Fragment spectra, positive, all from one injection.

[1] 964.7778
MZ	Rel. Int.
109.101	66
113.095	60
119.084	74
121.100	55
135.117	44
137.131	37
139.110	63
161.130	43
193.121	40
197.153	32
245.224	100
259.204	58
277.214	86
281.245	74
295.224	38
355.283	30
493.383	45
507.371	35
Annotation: Low-mass fragments fit 137.131 C10H17+, 135.117 C10H15+, 109.101 C8H13+. No formula scored well. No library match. Retention 21.4 min.

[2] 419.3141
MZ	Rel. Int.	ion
149.022	100	C8H5O3+
150.026	6
205.104	14
300.229	4
333.249	9
370.089	12
401.357	6
Annotation: C26H43O4+; most likely C26H42O4 as [M+H]+. No structure assigned. Class: Benzene and substituted derivatives. Retention 21.4 min.
Candidates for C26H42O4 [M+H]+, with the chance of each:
  Diisononyl phthalate, CC(C)CCCCCCOC(=O)c1ccccc1C(=O)OCCCCCCC(C)C, p=0.15
  Octyl decyl phthalate, CCCCCCCCCCOC(=O)c1ccccc1C(=O)OCCCCCCCC, p=0.05
  something else, p=0.80

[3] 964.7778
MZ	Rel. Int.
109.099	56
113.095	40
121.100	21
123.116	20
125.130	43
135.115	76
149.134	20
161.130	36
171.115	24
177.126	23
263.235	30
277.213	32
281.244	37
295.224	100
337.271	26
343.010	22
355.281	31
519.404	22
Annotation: Low-mass fragments fit 123.116 C9H15+, 113.095 C7H13O+. No formula scored well. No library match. Retention 21.4 min.

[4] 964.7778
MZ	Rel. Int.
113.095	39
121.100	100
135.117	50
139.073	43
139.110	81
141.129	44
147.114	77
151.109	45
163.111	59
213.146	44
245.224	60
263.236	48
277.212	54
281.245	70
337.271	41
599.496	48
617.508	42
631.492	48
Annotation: Low-mass fragments fit 163.111 C11H15O+. No formula scored well. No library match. Retention 21.4 min.

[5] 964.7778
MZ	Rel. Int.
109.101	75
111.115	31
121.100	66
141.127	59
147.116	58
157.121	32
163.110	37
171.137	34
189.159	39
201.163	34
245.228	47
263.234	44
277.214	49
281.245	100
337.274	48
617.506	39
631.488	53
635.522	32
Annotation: Low-mass fragments fit 157.121 C9H17O2+, 147.116 C11H15+, 141.127 C9H17O+, 109.101 C8H13+. No formula scored well. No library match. Retention 21.5 min.

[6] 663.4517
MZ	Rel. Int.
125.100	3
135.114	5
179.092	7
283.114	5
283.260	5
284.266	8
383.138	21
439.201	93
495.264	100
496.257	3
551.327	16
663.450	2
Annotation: No formula scored well. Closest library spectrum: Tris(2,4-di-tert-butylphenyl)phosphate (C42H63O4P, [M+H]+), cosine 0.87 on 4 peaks; too weak to name it. Retention 21.5 min.

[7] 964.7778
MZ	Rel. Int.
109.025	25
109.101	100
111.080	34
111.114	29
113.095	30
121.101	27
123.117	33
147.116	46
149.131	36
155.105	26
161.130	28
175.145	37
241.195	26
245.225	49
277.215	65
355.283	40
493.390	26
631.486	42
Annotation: Low-mass fragments fit 149.131 C11H17+, 147.116 C11H15+, 111.080 C7H11O+, 109.101 C8H13+. No formula scored well. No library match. Retention 21.5 min.

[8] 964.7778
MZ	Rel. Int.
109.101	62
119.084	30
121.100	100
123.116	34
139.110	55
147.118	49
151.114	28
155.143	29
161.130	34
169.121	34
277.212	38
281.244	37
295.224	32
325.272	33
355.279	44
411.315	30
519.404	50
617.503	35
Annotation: Low-mass fragments fit 169.121 C10H17O2+, 123.116 C9H15+, 109.101 C8H13+. No formula scored well. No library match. Retention 21.5 min.

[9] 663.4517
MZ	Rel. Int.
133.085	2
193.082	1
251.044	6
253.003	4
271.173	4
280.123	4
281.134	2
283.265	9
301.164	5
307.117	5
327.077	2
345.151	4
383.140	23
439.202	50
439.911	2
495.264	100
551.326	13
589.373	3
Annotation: No formula scored well. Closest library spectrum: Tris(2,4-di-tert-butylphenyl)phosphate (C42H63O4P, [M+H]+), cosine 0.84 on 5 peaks; too weak to name it. Retention 21.5 min.

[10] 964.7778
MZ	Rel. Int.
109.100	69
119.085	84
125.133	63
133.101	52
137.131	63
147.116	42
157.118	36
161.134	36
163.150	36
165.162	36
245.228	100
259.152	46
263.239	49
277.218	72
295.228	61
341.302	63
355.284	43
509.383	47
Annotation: Low-mass fragments fit 147.116 C11H15+, 119.085 C9H11+. No formula scored well. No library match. Retention 21.6 min.

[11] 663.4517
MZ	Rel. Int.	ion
123.040	9
123.113	7
133.088	3
147.112	11
149.089	3
255.229	3
269.246	3
283.260	5
307.103	5
327.080	7
383.139	20	C22H24O4P+
439.204	48
475.333	2
495.264	100	C30H40O4P+
551.323	27
663.443	3	C42H64O4P+ precursor
Annotation: [M+H]+ of C42H63O4P; best candidate, uncertain: Tris(2,4-di-tert-butylphenyl)phosphate, CC(C)(C)c1ccc(OP(=O)(Oc2ccc(C(C)(C)C)cc2C(C)(C)C)Oc2ccc(C(C)(C)C)cc2C(C)(C)C)c(C(C)(C)C)c1. Class: Organic phosphoric acids and derivatives. A better scan would help confirm this. Retention 21.6 min.
Candidates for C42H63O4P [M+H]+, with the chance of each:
  Tris(2,4-di-tert-butylphenyl)phosphate, CC(C)(C)c1ccc(OP(=O)(Oc2ccc(C(C)(C)C)cc2C(C)(C)C)Oc2ccc(C(C)(C)C)cc2C(C)(C)C)c(C(C)(C)C)c1, p=0.58
  tris(3,5-ditert-butylphenyl) phosphate, CC(C)(C)c1cc(OP(=O)(Oc2cc(C(C)(C)C)cc(C(C)(C)C)c2)Oc2cc(C(C)(C)C)cc(C(C)(C)C)c2)cc(C(C)(C)C)c1, p=0.05
  tris[2-(2,4,4-trimethylpentan-2-yl)phenyl] phosphate, CC(C)(C)CC(C)(C)c1ccccc1OP(=O)(Oc1ccccc1C(C)(C)CC(C)(C)C)Oc1ccccc1C(C)(C)CC(C)(C)C, p=0.04
  something else, p=0.33

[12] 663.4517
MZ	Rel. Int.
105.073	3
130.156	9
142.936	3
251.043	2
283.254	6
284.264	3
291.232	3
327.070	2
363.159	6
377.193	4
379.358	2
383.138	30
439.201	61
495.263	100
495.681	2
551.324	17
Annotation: No formula scored well. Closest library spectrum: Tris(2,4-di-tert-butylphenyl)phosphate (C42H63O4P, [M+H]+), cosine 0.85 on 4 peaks; too weak to name it. Retention 21.6 min.

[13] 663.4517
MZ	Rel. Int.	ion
109.104	6
111.078	5
157.104	7
164.078	3
289.098	3
307.103	4
383.142	16
403.277	3
427.277	5
439.204	25
440.201	1
495.263	100	C30H40O4P+
551.324	9	C34H48O4P+
607.386	3
Annotation: [M+H]+ of C42H63O4P; best candidate, uncertain: Tris(2,4-di-tert-butylphenyl)phosphate, CC(C)(C)c1ccc(OP(=O)(Oc2ccc(C(C)(C)C)cc2C(C)(C)C)Oc2ccc(C(C)(C)C)cc2C(C)(C)C)c(C(C)(C)C)c1. Class: Organic phosphoric acids and derivatives. A better scan would help confirm this. Retention 21.7 min.
Candidates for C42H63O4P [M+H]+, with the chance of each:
  Tris(2,4-di-tert-butylphenyl)phosphate, CC(C)(C)c1ccc(OP(=O)(Oc2ccc(C(C)(C)C)cc2C(C)(C)C)Oc2ccc(C(C)(C)C)cc2C(C)(C)C)c(C(C)(C)C)c1, p=0.58
  tris(3,5-ditert-butylphenyl) phosphate, CC(C)(C)c1cc(OP(=O)(Oc2cc(C(C)(C)C)cc(C(C)(C)C)c2)Oc2cc(C(C)(C)C)cc(C(C)(C)C)c2)cc(C(C)(C)C)c1, p=0.05
  tris[2-(2,4,4-trimethylpentan-2-yl)phenyl] phosphate, CC(C)(C)CC(C)(C)c1ccccc1OP(=O)(Oc1ccccc1C(C)(C)CC(C)(C)C)Oc1ccccc1C(C)(C)CC(C)(C)C, p=0.04
  something else, p=0.33

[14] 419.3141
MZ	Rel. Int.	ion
108.045	4
121.026	11
123.039	7
132.987	2
149.022	100	C8H5O3+
163.110	14	C11H15O+
Annotation: Tentatively Diisononyl phthalate, CC(C)CCCCCCOC(=O)c1ccccc1C(=O)OCCCCCCC(C)C or a related isomer (C26H42O4, [M+H]+). Class: Benzene and substituted derivatives. Retention 21.7 min.
Candidates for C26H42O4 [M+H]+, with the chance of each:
  Diisononyl phthalate, CC(C)CCCCCCOC(=O)c1ccccc1C(=O)OCCCCCCC(C)C, p=0.29
  Dinonyl phthalate, CCCCCCCCCOC(=O)c1ccccc1C(=O)OCCCCCCCCC, p=0.10
  Octyl decyl phthalate, CCCCCCCCCCOC(=O)c1ccccc1C(=O)OCCCCCCCC, p=0.07
  2-O-(3-methylbutyl) 1-O-tridecyl benzene-1,2-dicarboxylate, CCCCCCCCCCCCCOC(=O)c1ccccc1C(=O)OCCC(C)C, p=0.05
  2-O-(5-methylhexyl) 1-O-undecyl benzene-1,2-dicarboxylate, CCCCCCCCCCCOC(=O)c1ccccc1C(=O)OCCCCC(C)C, p=0.04
  something else, p=0.45

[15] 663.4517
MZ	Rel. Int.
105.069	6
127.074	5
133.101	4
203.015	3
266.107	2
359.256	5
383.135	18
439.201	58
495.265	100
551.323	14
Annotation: Low-mass fragments fit 105.069 C8H9+. No formula scored well. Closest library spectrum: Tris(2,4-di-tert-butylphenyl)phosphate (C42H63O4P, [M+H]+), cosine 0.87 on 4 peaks; too weak to name it. Retention 21.7 min.

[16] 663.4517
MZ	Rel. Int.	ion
109.098	11
119.085	18	C9H11+
123.113	3
141.093	1
279.126	4
296.151	4
297.027	3
307.108	6	C16H20O4P+
311.183	4
327.077	2
365.257	9
383.138	40	C22H24O4P+
439.202	72	C26H32O4P+
439.751	1
495.264	100	C30H40O4P+
551.328	28	C34H48O4P+
607.385	4
Annotation: [M+H]+ of C42H63O4P, probably Tris(2,4-di-tert-butylphenyl)phosphate, CC(C)(C)c1ccc(OP(=O)(Oc2ccc(C(C)(C)C)cc2C(C)(C)C)Oc2ccc(C(C)(C)C)cc2C(C)(C)C)c(C(C)(C)C)c1. Class: Organic phosphoric acids and derivatives. A better scan would help confirm this. Retention 21.8 min.
Candidates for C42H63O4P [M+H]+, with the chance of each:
  Tris(2,4-di-tert-butylphenyl)phosphate, CC(C)(C)c1ccc(OP(=O)(Oc2ccc(C(C)(C)C)cc2C(C)(C)C)Oc2ccc(C(C)(C)C)cc2C(C)(C)C)c(C(C)(C)C)c1, p=0.80
  tris(3,5-ditert-butylphenyl) phosphate, CC(C)(C)c1cc(OP(=O)(Oc2cc(C(C)(C)C)cc(C(C)(C)C)c2)Oc2cc(C(C)(C)C)cc(C(C)(C)C)c2)cc(C(C)(C)C)c1, p=0.03
  something else, p=0.17

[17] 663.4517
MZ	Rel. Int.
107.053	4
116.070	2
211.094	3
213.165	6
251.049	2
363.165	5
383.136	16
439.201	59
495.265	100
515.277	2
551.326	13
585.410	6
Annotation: No formula scored well. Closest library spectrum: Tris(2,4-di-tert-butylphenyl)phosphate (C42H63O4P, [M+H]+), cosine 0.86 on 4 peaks; too weak to name it. Retention 21.8 min.

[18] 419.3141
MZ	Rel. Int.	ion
109.062	8
149.022	100	C8H5O3+
159.078	10
185.039	6
221.110	3
293.155	11
376.260	10	C23H36O4+•
Annotation: C26H43O4+; most likely C26H42O4 as [M+H]+. No structure assigned. Class: Benzene and substituted derivatives. Retention 21.8 min.
Candidates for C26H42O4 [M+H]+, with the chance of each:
  Diisononyl phthalate, CC(C)CCCCCCOC(=O)c1ccccc1C(=O)OCCCCCCC(C)C, p=0.15
  Octyl decyl phthalate, CCCCCCCCCCOC(=O)c1ccccc1C(=O)OCCCCCCCC, p=0.05
  something else, p=0.80

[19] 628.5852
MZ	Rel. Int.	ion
107.085	17	C8H11+
109.099	10
111.078	13
135.119	6
209.081	4
239.089	6
247.240	16	C18H31+
252.268	11
264.267	79	C18H34N+
265.245	15
270.280	9
282.278	100	C18H36NO+
300.286	51
355.071	25
592.565	11	C38H74NO3+
Annotation: C38H78NO5+; most likely C38H77NO5 as [M+H]+. No structure assigned. Retention 21.9 min.

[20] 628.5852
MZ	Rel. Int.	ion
107.045	12
111.118	10
149.098	7
149.131	3
187.110	4	C13H15O+
252.266	34
253.254	3
264.266	59	C18H34N+
265.251	31	C18H33O+
268.260	9
270.275	2
280.260	8
282.278	100	C18H36NO+
300.289	20	C18H38NO2+
341.021	4
356.222	2
562.551	3
Annotation: Probably Cer 38:0;O4, C38H77NO5, as [M+H]+. Retention 21.9 min.

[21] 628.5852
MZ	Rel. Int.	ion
123.078	7
169.085	17	C9H13O3+
207.030	7
221.223	3
252.267	55	C17H34N+
253.250	6
254.280	13
264.266	36	C18H34N+
265.251	32	C18H33O+
270.279	15	C17H36NO+
272.255	6
282.278	100	C18H36NO+
292.262	14	C19H34NO+
300.290	25
328.322	4
363.218	5
370.202	7
592.566	10
Annotation: Probably Cer 38:0;O4, C38H77NO5, as [M+H]+. Retention 21.9 min.

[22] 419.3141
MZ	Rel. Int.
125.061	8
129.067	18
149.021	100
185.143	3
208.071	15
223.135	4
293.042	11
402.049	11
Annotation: C26H43O4+; most likely C26H42O4 as [M+H]+. No structure assigned. Much of the strong signal is not assigned to this ion. Retention 21.9 min.

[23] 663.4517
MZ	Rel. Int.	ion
109.101	4
197.119	3
218.194	4
277.081	2
283.097	6
327.077	14	C18H16O4P+
383.138	28	C22H24O4P+
439.200	65	C26H32O4P+
495.265	100	C30H40O4P+
551.329	19
607.385	7
Annotation: [M+H]+ of C42H63O4P; probably Tris(2,4-di-tert-butylphenyl)phosphate, CC(C)(C)c1ccc(OP(=O)(Oc2ccc(C(C)(C)C)cc2C(C)(C)C)Oc2ccc(C(C)(C)C)cc2C(C)(C)C)c(C(C)(C)C)c1 or a near isomer. Class: Organic phosphoric acids and derivatives. Retention 22.0 min.
Candidates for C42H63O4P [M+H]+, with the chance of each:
  Tris(2,4-di-tert-butylphenyl)phosphate, CC(C)(C)c1ccc(OP(=O)(Oc2ccc(C(C)(C)C)cc2C(C)(C)C)Oc2ccc(C(C)(C)C)cc2C(C)(C)C)c(C(C)(C)C)c1, p=0.30
  tris(3,5-ditert-butylphenyl) phosphate, CC(C)(C)c1cc(OP(=O)(Oc2cc(C(C)(C)C)cc(C(C)(C)C)c2)Oc2cc(C(C)(C)C)cc(C(C)(C)C)c2)cc(C(C)(C)C)c1, p=0.05
  tris[2-(2,4,4-trimethylpentan-2-yl)phenyl] phosphate, CC(C)(C)CC(C)(C)c1ccccc1OP(=O)(Oc1ccccc1C(C)(C)CC(C)(C)C)Oc1ccccc1C(C)(C)CC(C)(C)C, p=0.05
  something else, p=0.60

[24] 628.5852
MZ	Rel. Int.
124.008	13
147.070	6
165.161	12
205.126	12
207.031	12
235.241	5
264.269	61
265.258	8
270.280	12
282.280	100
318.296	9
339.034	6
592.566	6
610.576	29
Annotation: Tentative composition C38H78NO5+. Retention 22.0 min.

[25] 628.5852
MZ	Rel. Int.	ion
121.099	20
124.120	34
161.094	11	C11H13O+
207.030	9
240.261	15
254.284	7	C17H36N+
264.266	34	C18H34N+
270.274	13
281.047	13
282.278	100	C18H36NO+
300.289	45	C18H38NO2+
366.379	5
381.225	9
Annotation: Probably Cer 38:0;O4, C38H77NO5, as [M+H]+. Retention 22.0 min.

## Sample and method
Organism: Oldenlandia diffusa
MS platform: 6545 Q-TOF LC/MS
Study design: Herbal medicine extract of Oldenlandia diffusa (BHSSC) was prepared with 50% ethanol and profiled by LC-Q-TOF in positive ion mode. Five replicate data-dependent acquisition runs are provided with no comparison groups.
Preparation in this study: 50% ethanol extract; LC-Q-TOF (Agilent 6545), positive ion mode, data-dependent acquisition.
Sample: material: herbal medicine (traditional Chinese medicine) extract; extract: 50% ethanol
Title: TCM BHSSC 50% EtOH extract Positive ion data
